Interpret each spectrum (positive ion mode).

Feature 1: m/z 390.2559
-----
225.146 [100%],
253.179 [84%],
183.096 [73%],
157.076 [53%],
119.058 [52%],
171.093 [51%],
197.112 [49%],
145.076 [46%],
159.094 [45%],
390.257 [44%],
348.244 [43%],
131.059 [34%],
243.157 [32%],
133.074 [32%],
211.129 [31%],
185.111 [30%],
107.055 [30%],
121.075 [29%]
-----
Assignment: Precursor loses C2H2O to 348.244. Formula: undetermined. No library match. Retention time: 305 s.

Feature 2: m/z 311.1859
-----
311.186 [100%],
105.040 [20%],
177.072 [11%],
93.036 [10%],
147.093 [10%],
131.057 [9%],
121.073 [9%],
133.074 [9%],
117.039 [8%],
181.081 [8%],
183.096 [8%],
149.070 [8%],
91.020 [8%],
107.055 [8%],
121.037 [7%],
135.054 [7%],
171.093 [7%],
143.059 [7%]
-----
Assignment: Formula: undetermined. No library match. Retention time: 319 s.

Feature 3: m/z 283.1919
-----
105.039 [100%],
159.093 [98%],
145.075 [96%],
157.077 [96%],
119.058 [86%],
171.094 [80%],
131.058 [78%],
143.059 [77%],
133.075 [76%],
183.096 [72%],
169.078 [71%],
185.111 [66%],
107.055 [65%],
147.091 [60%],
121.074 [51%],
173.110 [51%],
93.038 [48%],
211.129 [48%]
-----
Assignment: Formula: undetermined. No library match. Retention time: 322 s.

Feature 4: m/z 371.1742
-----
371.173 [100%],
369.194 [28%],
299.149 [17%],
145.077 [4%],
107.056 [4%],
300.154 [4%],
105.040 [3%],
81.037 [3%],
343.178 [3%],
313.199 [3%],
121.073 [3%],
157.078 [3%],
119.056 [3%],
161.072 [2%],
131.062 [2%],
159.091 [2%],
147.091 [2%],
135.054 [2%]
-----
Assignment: Precursor loses CO to 343.178. Formula: undetermined. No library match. Retention time: 328 s.

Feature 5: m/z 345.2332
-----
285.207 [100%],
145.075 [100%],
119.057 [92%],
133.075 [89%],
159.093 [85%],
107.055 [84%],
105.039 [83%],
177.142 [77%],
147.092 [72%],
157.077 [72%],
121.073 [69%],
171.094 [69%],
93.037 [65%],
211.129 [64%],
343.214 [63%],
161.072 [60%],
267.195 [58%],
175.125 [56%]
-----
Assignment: Formula: undetermined. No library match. Retention time: 345 s.

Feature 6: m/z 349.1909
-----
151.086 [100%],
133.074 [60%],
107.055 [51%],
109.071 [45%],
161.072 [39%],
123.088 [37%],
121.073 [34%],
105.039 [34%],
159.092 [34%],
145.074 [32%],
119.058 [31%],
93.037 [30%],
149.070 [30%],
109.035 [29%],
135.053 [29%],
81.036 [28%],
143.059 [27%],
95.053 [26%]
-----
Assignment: Formula: undetermined. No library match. Retention time: 350 s.

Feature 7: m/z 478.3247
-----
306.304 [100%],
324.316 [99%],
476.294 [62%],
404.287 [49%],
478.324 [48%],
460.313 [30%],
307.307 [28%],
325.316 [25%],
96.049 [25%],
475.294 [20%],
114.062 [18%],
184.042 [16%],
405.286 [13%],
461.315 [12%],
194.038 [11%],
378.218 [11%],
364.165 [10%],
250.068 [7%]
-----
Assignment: Precursor loses H2O to 460.313. Formula: undetermined. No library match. Retention time: 367 s.

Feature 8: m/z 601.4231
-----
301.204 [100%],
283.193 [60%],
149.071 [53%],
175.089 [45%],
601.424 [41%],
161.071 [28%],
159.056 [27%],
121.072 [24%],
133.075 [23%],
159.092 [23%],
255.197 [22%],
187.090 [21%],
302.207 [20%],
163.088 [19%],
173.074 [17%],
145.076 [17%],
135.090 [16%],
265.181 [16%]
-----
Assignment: Formula: undetermined. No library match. Retention time: 407 s.

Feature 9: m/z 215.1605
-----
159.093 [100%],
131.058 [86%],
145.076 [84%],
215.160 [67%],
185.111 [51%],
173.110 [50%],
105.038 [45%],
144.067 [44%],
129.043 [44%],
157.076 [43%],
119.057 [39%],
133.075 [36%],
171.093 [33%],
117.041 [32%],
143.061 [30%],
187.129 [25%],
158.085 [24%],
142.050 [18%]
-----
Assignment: Precursor loses C2H4 to 187.129. Formula: undetermined. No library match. Retention time: 413 s.

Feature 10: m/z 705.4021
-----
703.415 [100%],
355.178 [88%] = C21H25NO4+•,
341.199 [53%] = C21H27NO3+•,
357.193 [51%],
371.174 [51%],
373.189 [46%] = C21H27NO5+•,
387.170 [38%] = C24H23N2O3+,
353.161 [31%] = C19H21N4O3+,
339.182 [31%] = C19H23N4O2+,
356.182 [30%],
354.168 [29%] = C19H22N4O3+•,
385.194 [27%] = C30H25+,
389.187 [24%] = C24H25N2O3+,
371.210 [23%] = C22H29NO4+•,
369.157 [19%] = C19H21N4O4+,
343.177 [19%] = C18H23N4O3+,
184.052 [19%] = C12H8O2+•,
702.410 [19%]
-----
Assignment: Best ion formula, uncertain: C43H53N4O5+. Confidence 0.68. Retention time: 430 s.

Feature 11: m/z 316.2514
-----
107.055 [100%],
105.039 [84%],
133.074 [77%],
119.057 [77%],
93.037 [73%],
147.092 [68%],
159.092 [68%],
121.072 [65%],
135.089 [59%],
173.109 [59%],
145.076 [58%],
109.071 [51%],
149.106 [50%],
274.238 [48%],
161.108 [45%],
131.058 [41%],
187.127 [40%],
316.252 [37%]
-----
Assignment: Formula: undetermined. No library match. Retention time: 436 s.

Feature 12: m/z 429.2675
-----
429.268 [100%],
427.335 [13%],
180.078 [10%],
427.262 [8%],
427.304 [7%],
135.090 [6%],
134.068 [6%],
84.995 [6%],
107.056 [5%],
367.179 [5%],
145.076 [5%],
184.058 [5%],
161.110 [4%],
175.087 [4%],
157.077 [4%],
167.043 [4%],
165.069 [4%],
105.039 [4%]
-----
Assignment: Formula: undetermined. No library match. Retention time: 463 s.

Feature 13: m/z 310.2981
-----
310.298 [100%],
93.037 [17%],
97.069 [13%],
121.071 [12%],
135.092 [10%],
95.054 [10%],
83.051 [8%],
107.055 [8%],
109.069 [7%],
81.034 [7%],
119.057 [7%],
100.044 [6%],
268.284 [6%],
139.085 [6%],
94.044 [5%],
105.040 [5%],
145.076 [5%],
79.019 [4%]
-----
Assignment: Formula: undetermined. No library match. Retention time: 479 s.

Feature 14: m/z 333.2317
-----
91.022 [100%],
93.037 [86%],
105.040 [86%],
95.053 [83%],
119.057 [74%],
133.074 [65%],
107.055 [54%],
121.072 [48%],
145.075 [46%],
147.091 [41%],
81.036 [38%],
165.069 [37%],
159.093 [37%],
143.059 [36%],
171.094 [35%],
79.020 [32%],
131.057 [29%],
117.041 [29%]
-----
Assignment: Formula: undetermined. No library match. Retention time: 492 s.

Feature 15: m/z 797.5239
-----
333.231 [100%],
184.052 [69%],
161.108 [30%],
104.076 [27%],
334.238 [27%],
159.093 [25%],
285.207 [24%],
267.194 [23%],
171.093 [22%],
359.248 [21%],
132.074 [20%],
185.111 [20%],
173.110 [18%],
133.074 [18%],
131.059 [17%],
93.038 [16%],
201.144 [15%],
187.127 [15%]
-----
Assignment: Fragments with one fitting formula: 161.108 C10H13N2+. Formula: undetermined. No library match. Retention time: 493 s.

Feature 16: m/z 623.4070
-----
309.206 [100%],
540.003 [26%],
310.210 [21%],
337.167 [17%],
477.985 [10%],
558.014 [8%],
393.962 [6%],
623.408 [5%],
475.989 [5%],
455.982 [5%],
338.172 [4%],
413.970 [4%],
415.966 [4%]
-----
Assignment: Formula candidates: C37H55N2O6+ (score 0.13, explains 44%). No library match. Retention time: 515 s.

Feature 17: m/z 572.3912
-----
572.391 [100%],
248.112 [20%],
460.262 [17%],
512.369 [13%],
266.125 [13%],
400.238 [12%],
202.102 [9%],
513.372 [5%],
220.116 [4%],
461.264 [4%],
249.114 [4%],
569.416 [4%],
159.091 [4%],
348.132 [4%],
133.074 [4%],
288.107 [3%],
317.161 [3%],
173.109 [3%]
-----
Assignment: Precursor loses C2H4O2 to 512.369. Formula: undetermined. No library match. Retention time: 532 s.

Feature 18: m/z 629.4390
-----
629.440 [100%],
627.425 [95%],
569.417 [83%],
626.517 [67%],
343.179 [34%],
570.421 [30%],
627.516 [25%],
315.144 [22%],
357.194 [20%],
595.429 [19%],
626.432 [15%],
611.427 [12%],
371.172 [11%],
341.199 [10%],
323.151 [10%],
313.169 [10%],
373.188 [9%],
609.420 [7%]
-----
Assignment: Precursor loses H2O to 611.427, C2H4O2 to 569.417. Formula: undetermined. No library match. Retention time: 533 s.

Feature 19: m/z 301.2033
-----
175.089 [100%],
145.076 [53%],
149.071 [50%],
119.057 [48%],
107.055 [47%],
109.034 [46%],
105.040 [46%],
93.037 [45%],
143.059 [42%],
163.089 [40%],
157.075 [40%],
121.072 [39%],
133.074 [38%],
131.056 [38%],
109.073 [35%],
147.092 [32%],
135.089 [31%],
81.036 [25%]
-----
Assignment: Formula: undetermined. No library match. Retention time: 547 s.

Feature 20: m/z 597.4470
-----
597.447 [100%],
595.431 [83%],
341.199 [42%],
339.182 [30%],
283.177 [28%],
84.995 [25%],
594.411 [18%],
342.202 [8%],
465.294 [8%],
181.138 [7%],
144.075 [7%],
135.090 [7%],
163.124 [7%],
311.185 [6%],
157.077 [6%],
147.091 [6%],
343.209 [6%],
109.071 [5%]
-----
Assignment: Formula: undetermined. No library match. Retention time: 550 s.

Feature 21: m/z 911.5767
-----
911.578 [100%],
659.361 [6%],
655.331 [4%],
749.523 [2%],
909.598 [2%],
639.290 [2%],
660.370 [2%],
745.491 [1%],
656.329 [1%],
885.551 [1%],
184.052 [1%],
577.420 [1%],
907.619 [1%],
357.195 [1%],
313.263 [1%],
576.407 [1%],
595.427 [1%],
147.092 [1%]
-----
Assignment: Precursor loses C6H10O5 to 749.523. Formula: undetermined. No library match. Retention time: 551 s.

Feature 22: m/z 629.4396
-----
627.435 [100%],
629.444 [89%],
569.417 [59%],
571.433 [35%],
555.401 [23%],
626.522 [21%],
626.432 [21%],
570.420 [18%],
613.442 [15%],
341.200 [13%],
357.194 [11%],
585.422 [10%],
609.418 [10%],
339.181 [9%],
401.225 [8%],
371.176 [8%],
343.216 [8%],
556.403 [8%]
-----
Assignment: Precursor loses C2H4O2 to 569.417. Formula: undetermined. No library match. Retention time: 553 s.

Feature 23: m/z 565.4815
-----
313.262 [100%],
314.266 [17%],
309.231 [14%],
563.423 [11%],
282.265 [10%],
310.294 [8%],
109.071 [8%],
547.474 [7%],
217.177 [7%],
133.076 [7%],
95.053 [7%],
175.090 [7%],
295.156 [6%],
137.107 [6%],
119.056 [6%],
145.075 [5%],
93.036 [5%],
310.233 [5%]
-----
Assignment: Fragments with one fitting formula: 137.107 C8H13N2+. Formula: undetermined. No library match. Retention time: 556 s.

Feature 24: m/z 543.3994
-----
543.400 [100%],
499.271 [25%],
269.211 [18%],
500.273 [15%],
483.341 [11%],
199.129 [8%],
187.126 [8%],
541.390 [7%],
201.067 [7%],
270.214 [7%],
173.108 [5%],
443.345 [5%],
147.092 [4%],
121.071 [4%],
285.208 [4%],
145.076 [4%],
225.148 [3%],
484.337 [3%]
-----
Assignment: Formula: undetermined. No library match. Retention time: 566 s.

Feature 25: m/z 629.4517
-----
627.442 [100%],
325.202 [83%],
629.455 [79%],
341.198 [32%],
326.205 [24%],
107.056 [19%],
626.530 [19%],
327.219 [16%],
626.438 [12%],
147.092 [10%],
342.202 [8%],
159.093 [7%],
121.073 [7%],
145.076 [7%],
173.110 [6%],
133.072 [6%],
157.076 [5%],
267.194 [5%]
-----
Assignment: Formula: undetermined. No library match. Retention time: 571 s.

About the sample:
Organism or sample type: Lobophytum sp.
Instrument: maXis
Sample metadata: material: soft coral extract
Dataset: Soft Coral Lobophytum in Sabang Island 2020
